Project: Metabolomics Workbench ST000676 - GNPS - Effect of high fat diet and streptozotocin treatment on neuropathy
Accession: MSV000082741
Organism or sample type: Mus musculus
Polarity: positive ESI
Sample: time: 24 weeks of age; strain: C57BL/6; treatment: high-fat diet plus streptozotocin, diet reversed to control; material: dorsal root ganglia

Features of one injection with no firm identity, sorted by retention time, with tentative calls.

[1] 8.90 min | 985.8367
968.8057:100[C57H110NO10+ (NH3 lost)] 282.2791:61[C18H36NO+] 589.5567:45[C39H73O3+] 898.7302:18[C52H100NO10+ (C5H13N lost)] 700.5247:18[C38H72N2O9+•] 310.3101:10[C20H40NO+] 925.6367:8 872.7047:6 504.3446:5 561.5228:5
Which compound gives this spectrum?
Likely formula C57H109NO10 ([M+NH4]+, ion C57H113N2O10+). This scan alone may not settle the call. Estimated probability 0.70.

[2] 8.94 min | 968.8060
968.7971:100[precursor] 282.2794:30[C18H36NO+] 589.5561:17[C39H73O3+] 873.7138:13[C54H98O6P+ (C3H13NO2 lost)] 872.7165:9 910.7194:7[C53H101NO8P+ (C4H10 lost)] 894.6780:7 561.5170:7 910.7494:6 310.3126:6
What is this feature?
Likely formula C57H110NO8P ([M+H]+, ion C57H111NO8P+). Estimated probability 0.71.
Possible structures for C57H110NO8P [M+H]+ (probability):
  CCCCCCCCC=CCCCCCCCC(=O)OC(COC=CCCCCCCCCCCCCCCCC)COP(=O)(O)OCCNC(=O)CCCCCCCCCCCCCCC, p=0.21
  CCCCC=CCCCCCCCC(=O)OC(COC=CCCCCCCCCCCCCCCCCCCCC)COP(=O)(O)OCCNC(=O)CCCCCCCCCCCCCCC, p=0.06
  CCCCCCCCCC=CCCCCC(=O)OC(COC=CCCCCCCCCCCCCCCCCCC)COP(=O)(O)OCCNC(=O)CCCCCCCCCCCCCCC, p=0.05
  CCCCCC=CCC=CCCCCCCCCOCC(COP(=O)(O)OCCNC(=O)CCCCCCCCCCCCCCC)OC(=O)CCCCCCCCCCCCCCCCC, p=0.05
  CCCCCCCCCCCC=CCCCCC(=O)OC(COC=CCCCCCCCCCCCCCCCC)COP(=O)(O)OCCNC(=O)CCCCCCCCCCCCCCC, p=0.04
  none of these, p=0.59

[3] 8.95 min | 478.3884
88.1128:100[C5H14N+] 478.3886:91[precursor]
Identity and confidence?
Tentative composition C29H52NO4+. Class: Steroids and steroid derivatives. Estimated probability 0.67.

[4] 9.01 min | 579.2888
301.1407:100[C16H22NaO4+] 579.2934:19[precursor] 562.5707:3
What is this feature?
Tentative composition C32H44NaO8+. This scan alone may not settle the call. Estimated probability 0.78.

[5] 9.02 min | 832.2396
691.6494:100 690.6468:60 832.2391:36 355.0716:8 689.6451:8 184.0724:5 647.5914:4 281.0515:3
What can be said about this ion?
Reads as siloxane background ion. This scan alone may not settle the call. Estimated probability 0.93.

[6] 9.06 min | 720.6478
605.5508:100[C39H73O4+] 720.6459:93[precursor] 685.6083:57[C45H81O4+ (H2O + NH3 lost)] 579.5341:22[C37H71O4+] 703.6207:16[C45H83O5+ (NH3 lost)] 337.2741:13[C21H37O3+] 184.0744:13[C12H10NO+] 341.3071:12 423.3807:11[C27H51O3+] 339.2843:10
Annotation?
Tentative composition C45H86NO5+.

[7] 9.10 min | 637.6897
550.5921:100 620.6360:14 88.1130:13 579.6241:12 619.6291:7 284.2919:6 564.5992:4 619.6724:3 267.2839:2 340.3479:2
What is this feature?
Reads as inorganic or metal-containing ion. Estimated probability 0.80.

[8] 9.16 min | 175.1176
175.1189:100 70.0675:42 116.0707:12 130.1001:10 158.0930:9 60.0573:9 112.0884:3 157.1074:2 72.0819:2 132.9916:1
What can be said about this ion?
Tentative composition C6H15N4O2+. This scan alone may not settle the call.

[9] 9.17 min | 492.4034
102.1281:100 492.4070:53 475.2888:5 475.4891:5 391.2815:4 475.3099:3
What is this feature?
Tentative composition C30H54NO4+. This scan alone may not settle the call. Estimated probability 0.79.

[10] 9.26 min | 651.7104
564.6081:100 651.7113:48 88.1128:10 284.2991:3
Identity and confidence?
Reads as inorganic or metal-containing ion. This scan alone may not settle the call. Estimated probability 0.78.

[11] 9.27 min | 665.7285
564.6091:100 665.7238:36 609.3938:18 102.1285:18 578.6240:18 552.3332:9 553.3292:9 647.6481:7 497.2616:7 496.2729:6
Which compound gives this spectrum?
By mass alone: 102.1285 C6H16N+. Candidate ion formulas, none certain: C44H93N2O+ (score 0.19, explains 38%).

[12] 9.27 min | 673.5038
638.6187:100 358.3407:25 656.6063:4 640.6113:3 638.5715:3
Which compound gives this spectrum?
Reads as inorganic or metal-containing ion. This scan alone may not settle the call. Estimated probability 0.78.

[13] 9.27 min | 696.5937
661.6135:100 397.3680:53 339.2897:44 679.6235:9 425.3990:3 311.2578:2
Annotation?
Tentative composition C45H78NO4+. This scan alone may not settle the call.

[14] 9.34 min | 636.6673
636.6662:100[precursor] 618.6537:26[C42H84NO+ (H2O lost)] 268.2999:18[C18H38N+] 368.3910:7 578.6229:3[C39H80NO+ (C3H6O lost)] 286.3123:3 549.5773:2 619.6248:2 549.6002:1 634.6280:1
Which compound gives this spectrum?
Tentatively N-[(2S,3R)-3-hydroxyoctadecan-2-yl]tetracosanamide, CCCCCCCCCCCCCCCCCCCCCCCC(=O)NC(C)C(O)CCCCCCCCCCCCCCC or a related isomer (C42H85NO2, [M+H]+). Estimated probability 0.53.
Possible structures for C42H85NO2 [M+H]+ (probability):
  N-[(2S,3R)-3-hydroxyoctadecan-2-yl]tetracosanamide, CCCCCCCCCCCCCCCCCCCCCCCC(=O)NC(C)C(O)CCCCCCCCCCCCCCC, p=0.53
  N-(1-hydroxyoctadecan-2-yl)tetracosanamide, CCCCCCCCCCCCCCCCCCCCCCCC(=O)NC(CO)CCCCCCCCCCCCCCCC, p=0.05
  none of these, p=0.42

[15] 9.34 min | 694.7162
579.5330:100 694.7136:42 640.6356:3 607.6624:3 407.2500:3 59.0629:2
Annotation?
Reads as inorganic or metal-containing ion. Estimated probability 0.80.

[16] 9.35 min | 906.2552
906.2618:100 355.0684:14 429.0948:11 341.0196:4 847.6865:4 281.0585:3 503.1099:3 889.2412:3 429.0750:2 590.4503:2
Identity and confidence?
Reads as siloxane background ion. This scan alone may not settle the call. Estimated probability 0.93.

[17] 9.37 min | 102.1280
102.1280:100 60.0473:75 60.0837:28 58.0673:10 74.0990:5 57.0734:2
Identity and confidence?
Tentative composition C6H16N+.

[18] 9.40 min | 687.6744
687.6747:100[precursor] 338.3406:21[C22H44NO+] 350.3421:13[C23H44NO+] 321.3154:4[C22H41O+] 303.3062:1[C22H39+] 391.2818:1 280.1647:1 658.6437:1 392.2780:1 149.0242:1
Best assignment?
Tentatively N-[[[(Z)-docos-13-enoyl]amino]methyl]docos-13-enamide, CCCCCCCCC=CCCCCCCCCCCCC(=O)NCNC(=O)CCCCCCCCCCCC=CCCCCCCCC or a related isomer (C45H86N2O2, [M+H]+). Estimated probability 0.58.

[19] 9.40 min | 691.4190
413.2657:100 691.4194:32[precursor] 301.1407:29[C16H22NaO4+] 604.6464:6 656.6440:3 576.5045:2
Which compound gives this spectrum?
Tentative composition C40H60NaO8+. Estimated probability 0.65.

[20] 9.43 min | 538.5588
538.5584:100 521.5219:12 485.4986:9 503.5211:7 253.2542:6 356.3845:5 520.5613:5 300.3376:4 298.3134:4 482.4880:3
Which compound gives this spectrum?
Tentative composition C35H72NO2+. This scan alone may not settle the call.

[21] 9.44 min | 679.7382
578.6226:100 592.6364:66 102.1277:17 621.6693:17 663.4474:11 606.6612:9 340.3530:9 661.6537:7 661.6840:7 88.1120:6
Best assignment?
Reads as inorganic or metal-containing ion. Estimated probability 0.80.

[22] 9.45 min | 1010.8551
992.8505:100[C60H114NO9+ (H2O lost)] 1010.8569:42[precursor] 574.5536:14[C38H72NO2+] 592.5673:11[C38H74NO3+] 264.2686:4[C18H34N+] 602.5859:2 620.5934:2
Best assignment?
Tentatively CCCCCCCCCCCC=CC(O)C(COC1OC(CO)C(O)C(O)C1OC(=O)CCCCCCCCCCCCCCC)NC(=O)C(O)CCCCCCCCCCCCCCCCCCCC or a related isomer (C60H115NO10, [M+H]+). Estimated probability 0.53.
Possible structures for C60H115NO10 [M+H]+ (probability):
  CCCCCCCCCCCCCC=CC(O)C(COC1OC(CO)C(O)C(O)C1OC(=O)CCCCCCCCCCCCCCC)NC(=O)C(O)CCCCCCCCCCCCCCCCCC, p=0.27
  CCCCCCCCCCCC=CC(O)C(COC1OC(CO)C(O)C(O)C1OC(=O)CCCCCCCCCCCCCCC)NC(=O)C(O)CCCCCCCCCCCCCCCCCCCC, p=0.03
  none of these, p=0.70

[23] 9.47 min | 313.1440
149.0225:100[C8H5O3+] 91.0547:86[C7H7+] 313.1420:53[precursor] 205.0852:33[C12H13O3+] 239.0855:5 296.2314:5 269.0281:5 170.0922:5 296.2000:4 121.0281:4
Which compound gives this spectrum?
Likely Benzyl butyl phthalate, CCCCOC(=O)c1ccccc1C(=O)OCc1ccccc1 or a close isomer (C19H20O4, [M+H]+). Estimated probability 0.71.
Possible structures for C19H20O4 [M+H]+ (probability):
  Benzyl butyl phthalate, CCCCOC(=O)c1ccccc1C(=O)OCc1ccccc1, p=0.71
  none of these, p=0.29

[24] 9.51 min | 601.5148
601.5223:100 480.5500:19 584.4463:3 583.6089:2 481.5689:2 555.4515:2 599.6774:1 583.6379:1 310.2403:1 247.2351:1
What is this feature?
Reads as inorganic or metal-containing ion. Estimated probability 0.80.

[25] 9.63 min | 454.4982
454.4987:100[precursor] 300.3264:33[C19H42NO+] 282.3156:25[C19H40N+] 284.3309:14[C19H42N+] 283.3234:5 413.2662:3 410.4706:2[C28H60N+ (C2H4O lost)] 58.0674:1 268.3009:1
What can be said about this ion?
Likely formula C30H64NO ([M]+, ion C30H64NO+). Estimated probability 0.78.

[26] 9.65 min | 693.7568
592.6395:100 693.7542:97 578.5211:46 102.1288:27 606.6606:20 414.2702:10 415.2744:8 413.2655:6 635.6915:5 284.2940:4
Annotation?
Reads as inorganic or metal-containing ion. This scan alone may not settle the call. Estimated probability 0.75.

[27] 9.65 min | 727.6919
692.6540:100[C44H86NO4+ (H2O + NH3 lost)] 727.6941:85[precursor] 427.4038:18 426.4012:14 340.2876:13 341.2940:12[C23H37N2+] 339.2886:8[C21H39O3+] 428.4049:8 710.6624:7[C44H88NO5+ (NH3 lost)] 686.4461:5
Annotation?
Tentative composition C44H91N2O5+. This ion alone may not settle the call. Estimated probability 0.57.

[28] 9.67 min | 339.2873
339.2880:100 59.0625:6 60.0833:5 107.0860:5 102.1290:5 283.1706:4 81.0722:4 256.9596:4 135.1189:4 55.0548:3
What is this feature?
By mass alone: 107.0860 C8H11+, 55.0548 C4H7+.

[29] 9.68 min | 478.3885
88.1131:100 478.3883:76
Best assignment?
Tentative composition C29H52NO4+. This scan alone may not settle the call.

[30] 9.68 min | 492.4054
102.1284:100[C6H16N+] 492.4037:74[precursor] 284.3296:9[C19H42N+] 338.3761:3
Which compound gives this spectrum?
Tentative composition C30H54NO4+. Estimated probability 0.84.

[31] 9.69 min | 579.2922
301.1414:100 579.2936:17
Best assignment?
Ion formula C32H44NaO8+; adduct and structure open. This scan alone may not settle the call. Estimated probability 0.93.

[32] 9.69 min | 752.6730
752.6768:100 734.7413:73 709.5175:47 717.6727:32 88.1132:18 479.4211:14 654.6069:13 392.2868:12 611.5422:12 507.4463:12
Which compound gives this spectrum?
Tentative composition C46H90NO6+.

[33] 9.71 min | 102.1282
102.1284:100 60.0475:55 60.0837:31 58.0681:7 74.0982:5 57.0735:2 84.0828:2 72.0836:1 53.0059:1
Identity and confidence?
Tentative composition C6H16N+.

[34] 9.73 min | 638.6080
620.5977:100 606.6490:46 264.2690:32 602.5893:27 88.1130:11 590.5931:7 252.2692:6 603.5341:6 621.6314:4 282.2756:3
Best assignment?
Reads as inorganic or metal-containing ion. Estimated probability 0.80.
